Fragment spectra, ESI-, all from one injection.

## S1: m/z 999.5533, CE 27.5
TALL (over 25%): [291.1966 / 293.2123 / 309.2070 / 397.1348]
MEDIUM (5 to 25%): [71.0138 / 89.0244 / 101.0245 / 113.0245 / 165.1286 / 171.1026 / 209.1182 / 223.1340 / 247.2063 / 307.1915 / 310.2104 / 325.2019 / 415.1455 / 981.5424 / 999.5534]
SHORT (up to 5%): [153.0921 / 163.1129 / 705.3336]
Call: Small ions: 165.1286 C11H17O-, 113.0245 C5H5O3-, 101.0245 C4H5O3-, 89.0244 C3H5O3-, 71.0138 C3H3O2-. No formula scored well. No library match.

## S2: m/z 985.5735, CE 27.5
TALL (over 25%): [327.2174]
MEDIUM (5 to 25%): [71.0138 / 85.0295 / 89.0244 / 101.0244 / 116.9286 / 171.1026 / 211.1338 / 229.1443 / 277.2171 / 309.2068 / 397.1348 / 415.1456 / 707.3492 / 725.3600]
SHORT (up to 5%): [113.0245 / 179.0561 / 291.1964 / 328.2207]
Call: Small ions: 171.1026 C9H15O3-, 101.0244 C4H5O3-, 89.0244 C3H5O3-, 85.0295 C4H5O2-, 71.0138 C3H3O2-. No formula scored well. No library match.

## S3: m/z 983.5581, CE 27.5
TALL (over 25%): [71.0138 [C3H3O2-] / 89.0245 [C3H5O3-] / 171.1027 [C9H15O3-] / 209.1182 [C12H17O3-] / 277.2172 [C18H29O2-] / 307.1915 [C18H27O4-] / 325.2020 [C18H29O5-] / 397.1350 [C15H25O12-] / 705.3335 [C33H53O16-] / 965.5471 [C51H81O17-]]
MEDIUM (5 to 25%): [85.0295 [C4H5O2-] / 101.0245 [C4H5O3-] / 113.0245 [C5H5O3-] / 116.9286 / 125.0244 [C6H5O3-] / 153.0922 [C9H13O2-] / 179.0560 [C6H11O6-] / 197.1183 [C11H17O3-] / 289.1807 [C18H25O3-] / 415.1454 [C15H27O13-] / 687.3237 [C33H51O15-] / 983.5573 [C51H83O18- (precursor)]]
Call: Tentative composition C51H83O18-.

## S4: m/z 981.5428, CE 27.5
TALL (over 25%): [71.0138 [C3H3O2-] / 209.1182 [C12H17O3-] / 277.2170 [C18H29O2-] / 305.1757 [C18H25O4-] / 397.1351 [C15H25O12-] / 703.3178 [C33H51O16-] / 963.5319 [C51H79O17-]]
MEDIUM (5 to 25%): [83.0503 [C5H7O-] / 89.0244 [C3H5O3-] / 101.0244 [C4H5O3-] / 113.0244 [C5H5O3-] / 116.9286 / 125.0245 [C6H5O3-] / 126.9050 / 153.0925 [C9H13O2-] / 179.0563 [C6H11O6-] / 197.1181 [C11H17O3-] / 287.1655 [C18H23O3-] / 323.1859 / 685.3060 / 964.5344 / 981.5423 [C51H81O18- (precursor)]]
Call: Tentative composition C51H81O18-.

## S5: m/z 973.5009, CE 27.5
TALL (over 25%): [75.0087 [C2H3O3-] / 103.0037 [C3H3O4-]]
MEDIUM (5 to 25%): [116.9286 / 171.1028 [C9H15O3-] / 209.1182 [C12H17O3-] / 307.1912 [C18H27O4-] / 325.2018 [C18H29O5-] / 341.2332 [C19H33O5-] / 543.2820 [C27H43O11-]]
SHORT (up to 5%): [253.0922 / 833.4680 / 851.4808 [C45H71O15-]]
Call: Tentative composition C48H77O20-.

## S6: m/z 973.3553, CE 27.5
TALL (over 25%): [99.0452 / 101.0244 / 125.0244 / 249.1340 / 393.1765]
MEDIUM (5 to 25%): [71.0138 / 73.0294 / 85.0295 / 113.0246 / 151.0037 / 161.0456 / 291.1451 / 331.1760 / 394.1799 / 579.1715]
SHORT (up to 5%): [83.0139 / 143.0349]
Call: Small ions: 125.0244 C6H5O3-, 113.0246 C5H5O3-, 101.0244 C4H5O3-, 99.0452 C5H7O2-, 85.0295 C4H5O2-, 73.0294 C3H5O2-, 71.0138 C3H3O2-. No formula scored well. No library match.

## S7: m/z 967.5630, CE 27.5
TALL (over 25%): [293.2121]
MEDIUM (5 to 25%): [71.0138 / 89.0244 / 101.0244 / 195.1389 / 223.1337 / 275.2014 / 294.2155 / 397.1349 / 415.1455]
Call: Small ions: 101.0244 C4H5O3-, 89.0244 C3H5O3-, 71.0138 C3H3O2-. No formula scored well. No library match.

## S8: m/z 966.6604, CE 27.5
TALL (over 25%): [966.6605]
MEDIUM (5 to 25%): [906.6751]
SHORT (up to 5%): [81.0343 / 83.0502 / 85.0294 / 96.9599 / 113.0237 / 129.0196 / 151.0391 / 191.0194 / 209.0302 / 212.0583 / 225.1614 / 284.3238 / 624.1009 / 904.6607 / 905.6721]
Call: Small ions: 129.0196 C5H5O4-, 85.0294 C4H5O2-, 83.0502 C5H7O-, 81.0343 C5H5O-. No formula scored well. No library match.

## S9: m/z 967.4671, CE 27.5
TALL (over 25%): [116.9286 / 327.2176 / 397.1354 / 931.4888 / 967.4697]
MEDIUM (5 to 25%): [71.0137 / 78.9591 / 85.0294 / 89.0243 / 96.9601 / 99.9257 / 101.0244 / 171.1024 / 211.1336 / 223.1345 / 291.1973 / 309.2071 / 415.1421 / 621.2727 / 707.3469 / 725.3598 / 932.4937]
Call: Small ions: 101.0244 C4H5O3-, 89.0243 C3H5O3-, 85.0294 C4H5O2-, 71.0137 C3H3O2-. No formula scored well. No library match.

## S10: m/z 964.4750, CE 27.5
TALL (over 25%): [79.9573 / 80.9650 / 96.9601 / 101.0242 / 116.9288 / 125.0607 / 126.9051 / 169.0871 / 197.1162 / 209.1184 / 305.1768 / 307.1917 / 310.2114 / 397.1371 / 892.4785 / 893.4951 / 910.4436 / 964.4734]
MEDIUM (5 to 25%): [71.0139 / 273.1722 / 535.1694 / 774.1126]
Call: Losses from the precursor: 3 H2O to 910.4436. Small ions: 125.0607 C7H9O2-, 101.0242 C4H5O3-, 71.0139 C3H3O2-. No formula scored well. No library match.

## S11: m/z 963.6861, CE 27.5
TALL (over 25%): [903.6647 [C48H87N8O8-]]
MEDIUM (5 to 25%): [81.0346 [C5H5O-] / 83.0502 [C5H7O-] / 225.1608 [C12H21N2O2-] / 451.3286 / 904.6681]
Call: Tentatively O=C1CCCCC(=O)NCCCCCCNC(=O)CCCCC(=O)NCCCCCCNC(=O)CCCCC(=O)NCCCCCCNC(=O)CCCCC(=O)NCCCCCCN1 (C48H88N8O8, [M+CH3COO]-).
Ranked candidates for C48H88N8O8 [M+CH3COO]-: 0.68 O=C1CCCCC(=O)NCCCCCCNC(=O)CCCCC(=O)NCCCCCCNC(=O)CCCCC(=O)NCCCCCCNC(=O)CCCCC(=O)NCCCCCCN1; 0.32 other

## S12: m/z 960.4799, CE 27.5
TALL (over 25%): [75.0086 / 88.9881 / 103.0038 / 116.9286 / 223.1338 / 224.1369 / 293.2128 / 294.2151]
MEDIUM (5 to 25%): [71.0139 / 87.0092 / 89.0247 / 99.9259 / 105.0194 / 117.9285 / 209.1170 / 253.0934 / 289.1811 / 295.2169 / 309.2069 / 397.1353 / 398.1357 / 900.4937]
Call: Small ions: 105.0194 C3H5O4-, 103.0038 C3H3O4-, 89.0247 C3H5O3-, 87.0092 C3H3O3-, 75.0086 C2H3O3-, 71.0139 C3H3O2-. Commonly read as 89.0247 (lactate), though other structures fit. No formula scored well. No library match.

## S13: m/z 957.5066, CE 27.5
TALL (over 25%): [75.0087 [C2H3O3-] / 103.0037 [C3H3O4-]]
MEDIUM (5 to 25%): [88.9880 [C2HO4-] / 291.1968 [C18H27O3-] / 307.1911 / 309.2069 [C18H29O4-]]
SHORT (up to 5%): [116.9285 / 209.1181 [C12H17O3-] / 325.2020 [C18H29O5-] / 835.4855 [C45H71O14-]]
Call: Tentative composition C48H77O19-.

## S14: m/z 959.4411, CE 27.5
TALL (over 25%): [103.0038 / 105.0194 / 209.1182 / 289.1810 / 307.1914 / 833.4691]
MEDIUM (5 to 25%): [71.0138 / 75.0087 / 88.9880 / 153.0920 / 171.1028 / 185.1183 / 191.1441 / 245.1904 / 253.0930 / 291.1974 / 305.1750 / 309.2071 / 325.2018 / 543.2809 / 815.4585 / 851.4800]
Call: Small ions: 171.1028 C9H15O3-, 105.0194 C3H5O4-, 103.0038 C3H3O4-, 75.0087 C2H3O3-, 71.0138 C3H3O2-. No formula scored well. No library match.

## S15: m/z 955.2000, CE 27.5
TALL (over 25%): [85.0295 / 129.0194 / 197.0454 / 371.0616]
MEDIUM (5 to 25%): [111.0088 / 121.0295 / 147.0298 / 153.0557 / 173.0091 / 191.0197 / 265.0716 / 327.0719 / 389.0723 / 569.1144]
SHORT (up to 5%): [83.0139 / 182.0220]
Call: Small ions: 153.0557 C8H9O3-, 129.0194 C5H5O4-, 111.0088 C5H3O3-, 85.0295 C4H5O2-. No formula scored well. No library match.

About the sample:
Organism listed for the study: Begonia cucullata
Mass spectrometer: Q Exactive
Study: Reference metabolome of Begonia cucullata, several tissues, redundant spectra removed
